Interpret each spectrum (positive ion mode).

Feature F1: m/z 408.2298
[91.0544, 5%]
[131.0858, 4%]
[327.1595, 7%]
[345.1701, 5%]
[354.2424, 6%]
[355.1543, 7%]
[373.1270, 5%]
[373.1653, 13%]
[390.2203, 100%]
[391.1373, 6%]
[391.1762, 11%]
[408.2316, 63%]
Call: Precursor loses H2O to 390.2203. Small ions: 91.0544 C7H7+. Ranked ion formulas (unconfirmed): C23H35ClNO3+ 0.25; C22H35NO4P+ 0.16. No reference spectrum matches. Retention time: 5.7 min.

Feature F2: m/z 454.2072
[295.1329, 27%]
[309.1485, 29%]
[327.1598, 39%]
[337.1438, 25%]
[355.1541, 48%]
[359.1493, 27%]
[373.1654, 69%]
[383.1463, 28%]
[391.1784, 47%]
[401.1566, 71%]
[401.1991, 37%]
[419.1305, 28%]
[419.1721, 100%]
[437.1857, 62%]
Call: C22H32NO9+; most likely C22H28O9 as [M+NH4]+. No structure assigned. Likely class: Prenol lipids. (p = 0.93). Retention time: 5.4 min.
Fragment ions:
- 295.1329 = C19H19O3+ loss of C3H13NO6
- 309.1485 = C20H21O3+ loss of C2H11NO6
- 327.1598 = C20H23O4+ loss of C2H9NO5
- 337.1438 = C21H21O4+ loss of CH11NO5
- 355.1541 = C21H23O5+ loss of CH9NO4
- 359.1493 = C20H23O6+ loss of C2H9NO3
- 373.1654 = C21H25O6+ loss of CH7NO3

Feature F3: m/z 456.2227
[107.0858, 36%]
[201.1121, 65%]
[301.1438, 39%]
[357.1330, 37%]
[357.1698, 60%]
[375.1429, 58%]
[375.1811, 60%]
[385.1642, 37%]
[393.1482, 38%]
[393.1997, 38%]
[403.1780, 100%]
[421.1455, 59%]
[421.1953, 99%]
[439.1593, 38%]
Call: Composition C22H34NO9+; not identified further. (p = 0.98). Retention time: 5.7 min.
Fragment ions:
- 107.0858 = C8H11+
- 201.1121 = C10H17O4+
- 357.1330 = C20H21O6+ loss of C2H13NO3
- 357.1698 = C21H25O5+ loss of CH9NO4
- 375.1811 = C21H27O6+ loss of CH7NO3
- 385.1642 = C22H25O6+ loss of H9NO3

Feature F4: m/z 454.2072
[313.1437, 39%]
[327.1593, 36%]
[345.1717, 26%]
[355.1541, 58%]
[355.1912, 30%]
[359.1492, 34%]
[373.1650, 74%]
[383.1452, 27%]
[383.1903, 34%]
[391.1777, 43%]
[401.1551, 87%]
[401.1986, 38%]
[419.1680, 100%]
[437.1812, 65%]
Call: C22H32NO9+; most likely C22H28O9 as [M+NH4]+. No structure assigned. (p = 0.96). Retention time: 5.8 min.
Fragment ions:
- 313.1437 = C19H21O4+ loss of C3H11NO5
- 327.1593 = C20H23O4+ loss of C2H9NO5
- 355.1541 = C21H23O5+ loss of CH9NO4
- 359.1492 = C20H23O6+ loss of C2H9NO3
- 373.1650 = C21H25O6+ loss of CH7NO3
- 437.1812 = C22H29O9+ loss of NH3

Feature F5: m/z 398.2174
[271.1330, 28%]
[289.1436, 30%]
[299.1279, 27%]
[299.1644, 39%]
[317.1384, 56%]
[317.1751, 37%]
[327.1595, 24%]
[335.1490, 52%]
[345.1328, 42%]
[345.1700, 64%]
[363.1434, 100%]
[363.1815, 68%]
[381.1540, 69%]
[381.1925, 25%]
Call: C20H32NO7+; most likely C20H28O7 as [M+NH4]+. No structure assigned. (p = 0.98). Retention time: 5.9 min.
Fragment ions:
- 271.1330 = C17H19O3+ loss of C3H13NO4
- 289.1436 = C17H21O4+ loss of C3H11NO3
- 299.1279 = C18H19O4+ loss of C2H13NO3
- 299.1644 = C19H23O3+ loss of CH9NO4
- 317.1384 = C18H21O5+ loss of C2H11NO2
- 317.1751 = C19H25O4+ loss of CH7NO3
- 327.1595 = C20H23O4+ loss of H9NO3
- 335.1490 = C18H23O6+ loss of C2H9NO
- 345.1700 = C20H25O5+ loss of 2 H2O + NH3
- 363.1815 = C20H27O6+ loss of H2O + NH3

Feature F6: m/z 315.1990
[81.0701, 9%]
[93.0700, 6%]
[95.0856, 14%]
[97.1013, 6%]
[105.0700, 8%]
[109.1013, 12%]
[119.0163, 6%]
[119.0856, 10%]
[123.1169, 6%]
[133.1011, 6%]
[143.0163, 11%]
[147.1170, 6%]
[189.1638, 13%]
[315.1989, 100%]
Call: Ranked ion formulas (unconfirmed): C17H31O3S+ 0.58. Assuming C17H31O3S+: assigned ions: 189.1638 C14H21+, 147.1170 C11H15+, 143.0163 C6H7O2S+, 133.1011 C10H13+, 123.1169 C9H15+, 119.0856 C9H11+, 119.0163 C4H7O2S+, 109.1013 C8H13+, 105.0700 C8H9+, 97.1013 C7H13+, 95.0856 C7H11+, 93.0700 C7H9+, 81.0701 C6H9+. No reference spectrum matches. Retention time: 5.7 min.

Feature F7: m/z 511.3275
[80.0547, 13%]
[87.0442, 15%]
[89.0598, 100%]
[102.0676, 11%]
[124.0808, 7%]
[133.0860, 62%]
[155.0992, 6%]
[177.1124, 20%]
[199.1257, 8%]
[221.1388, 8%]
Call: Small ions: 133.0860 C6H13O3+, 89.0598 C4H9O2+, 87.0442 C4H7O2+. Possible markers: 133.0860 (polyethylene glycol unit), 89.0598 (polyethylene glycol unit). Ranked ion formulas (unconfirmed): C28H47O8+ 0.26. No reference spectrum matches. Retention time: 5.4 min.

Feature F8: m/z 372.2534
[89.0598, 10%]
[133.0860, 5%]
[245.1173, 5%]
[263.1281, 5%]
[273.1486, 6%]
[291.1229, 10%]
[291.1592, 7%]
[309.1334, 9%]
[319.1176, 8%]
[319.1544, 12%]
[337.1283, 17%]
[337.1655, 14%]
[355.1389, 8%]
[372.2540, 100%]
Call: Small ions: 133.0860 C6H13O3+, 89.0598 C4H9O2+. Possible markers: 133.0860 (polyethylene glycol unit), 89.0598 (polyethylene glycol unit). No confident formula. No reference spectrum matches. Retention time: 5.3 min.

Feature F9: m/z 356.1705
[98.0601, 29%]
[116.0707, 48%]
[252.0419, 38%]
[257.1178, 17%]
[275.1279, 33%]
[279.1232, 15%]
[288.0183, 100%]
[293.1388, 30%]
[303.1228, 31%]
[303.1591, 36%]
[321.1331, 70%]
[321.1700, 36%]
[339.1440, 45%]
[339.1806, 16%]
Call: Composition C17H26NO7+; not identified further. (p = 1.00). Retention time: 5.4 min.
Fragment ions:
- 257.1178 = C16H17O3+ loss of CH9NO4
- 275.1279 = C16H19O4+ loss of CH7NO3
- 279.1232 = C15H19O5+ loss of C2H7NO2
- 293.1388 = C16H21O5+ loss of CH5NO2
- 303.1228 = C17H19O5+ loss of 2 H2O + NH3
- 321.1331 = C17H21O6+ loss of H2O + NH3
- 339.1440 = C17H23O7+ loss of NH3

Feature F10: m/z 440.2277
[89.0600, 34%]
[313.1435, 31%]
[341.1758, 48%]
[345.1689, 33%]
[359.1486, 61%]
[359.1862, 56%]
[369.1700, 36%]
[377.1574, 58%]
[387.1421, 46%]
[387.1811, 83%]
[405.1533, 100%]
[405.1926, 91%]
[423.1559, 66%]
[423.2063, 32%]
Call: C22H34NO8+; most likely C22H30O8 as [M+NH4]+. No structure assigned. (p = 0.91). Retention time: 5.9 min.
Fragment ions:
- 89.0600 = C4H9O2+
- 313.1435 = C19H21O4+ loss of C3H13NO4
- 341.1758 = C21H25O4+ loss of CH9NO4
- 359.1486 = C20H23O6+ loss of C2H11NO2
- 359.1862 = C21H27O5+ loss of CH7NO3
- 369.1700 = C22H25O5+ loss of H9NO3
- 387.1811 = C22H27O6+ loss of 2 H2O + NH3

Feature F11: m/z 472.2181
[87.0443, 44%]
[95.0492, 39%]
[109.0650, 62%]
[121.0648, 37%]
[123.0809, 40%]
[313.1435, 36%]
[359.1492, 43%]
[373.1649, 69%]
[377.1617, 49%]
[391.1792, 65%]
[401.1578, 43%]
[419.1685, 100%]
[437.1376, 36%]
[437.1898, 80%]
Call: Tentative composition C22H34NO10+. (p = 0.83). Retention time: 5.5 min.
Fragment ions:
- 87.0443 = C4H7O2+
- 95.0492 = C6H7O+
- 109.0650 = C7H9O+
- 121.0648 = C8H9O+
- 123.0809 = C8H11O+
- 313.1435 = C19H21O4+ loss of C3H13NO6
- 359.1492 = C20H23O6+ loss of C2H11NO4
- 373.1649 = C21H25O6+ loss of CH9NO4

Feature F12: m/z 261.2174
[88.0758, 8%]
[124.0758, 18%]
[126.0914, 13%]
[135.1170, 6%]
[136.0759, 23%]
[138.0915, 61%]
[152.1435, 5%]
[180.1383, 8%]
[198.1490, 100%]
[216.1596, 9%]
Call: Composition C13H29N2O3+; not identified further. A better scan would help confirm this. (p = 0.95). Retention time: 5.7 min.
Fragment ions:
- 88.0758 = C4H10NO+ loss of C9H19NO2
- 124.0758 = C7H10NO+ loss of C6H19NO2
- 126.0914 = C7H12NO+ loss of C6H17NO2
- 135.1170 = C10H15+ loss of C3H14N2O3
- 136.0759 = C8H10NO+ loss of C5H19NO2
- 138.0915 = C8H12NO+ loss of C5H17NO2
- 152.1435 = C10H18N+ loss of C3H11NO3
- 180.1383 = C11H18NO+ loss of C2H11NO2
- 198.1490 = C11H20NO2+ loss of C2H9NO
- 216.1596 = C11H22NO3+ loss of C2H7N
Chance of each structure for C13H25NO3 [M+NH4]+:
- CN(C)C(=O)CCCCCCCCCC(=O)O (in silico), p=0.15
- 11-(ethylamino)-11-oxoundecanoic acid, CCNC(=O)CCCCCCCCCC(=O)O, p=0.05
- not listed, p=0.80

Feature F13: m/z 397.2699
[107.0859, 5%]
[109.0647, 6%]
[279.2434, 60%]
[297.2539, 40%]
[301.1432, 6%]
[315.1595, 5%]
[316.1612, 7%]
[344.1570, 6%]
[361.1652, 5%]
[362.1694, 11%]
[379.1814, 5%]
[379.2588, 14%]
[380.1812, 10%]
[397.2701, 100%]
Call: Precursor loses H2O to 379.2588. Ranked ion formulas (unconfirmed): C21H37N2O5+ 0.87. Top candidate: [M+H]+ of C21H36N2O5. Assuming C21H37N2O5+: peaks explained: 379.2588 C21H35N2O4+, 297.2539 C17H33N2O2+, 279.2434 C17H31N2O+, 109.0647 C7H9O+, 107.0859 C8H11+. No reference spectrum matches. Retention time: 5.7 min.

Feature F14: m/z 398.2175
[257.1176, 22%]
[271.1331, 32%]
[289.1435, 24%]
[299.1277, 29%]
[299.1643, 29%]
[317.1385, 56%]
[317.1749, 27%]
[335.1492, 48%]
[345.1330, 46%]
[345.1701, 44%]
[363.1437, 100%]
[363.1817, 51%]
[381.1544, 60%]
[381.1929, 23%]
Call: C20H32NO7+; most likely C20H28O7 as [M+NH4]+. No structure assigned. (p = 0.97). Retention time: 5.5 min.
Fragment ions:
- 271.1331 = C17H19O3+ loss of C3H13NO4
- 289.1435 = C17H21O4+ loss of C3H11NO3
- 299.1277 = C18H19O4+ loss of C2H13NO3
- 299.1643 = C19H23O3+ loss of CH9NO4
- 317.1385 = C18H21O5+ loss of C2H11NO2
- 317.1749 = C19H25O4+ loss of CH7NO3
- 335.1492 = C18H23O6+ loss of C2H9NO
- 345.1701 = C20H25O5+ loss of 2 H2O + NH3
- 363.1817 = C20H27O6+ loss of H2O + NH3

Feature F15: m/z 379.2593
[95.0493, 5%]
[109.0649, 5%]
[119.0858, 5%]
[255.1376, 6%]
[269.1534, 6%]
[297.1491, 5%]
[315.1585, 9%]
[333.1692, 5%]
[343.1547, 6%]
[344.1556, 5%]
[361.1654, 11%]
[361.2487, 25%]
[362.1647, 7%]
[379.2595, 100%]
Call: Tentative composition C21H35N2O4+. (p = 0.59). Retention time: 5.9 min.
Fragment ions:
- 95.0493 = C6H7O+
- 109.0649 = C7H9O+
- 119.0858 = C9H11+
- 269.1534 = C18H21O2+ loss of C3H14N2O2
- 361.2487 = C21H33N2O3+ loss of H2O
- 379.2595 = precursor

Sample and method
Source given for the study: Ocean Environmental Samples
Mass spectrometer: Q Exactive
This injection: method: Q Exactive LC-MS
Title: 220420 PlumesBlooms EnvMetabOrbi
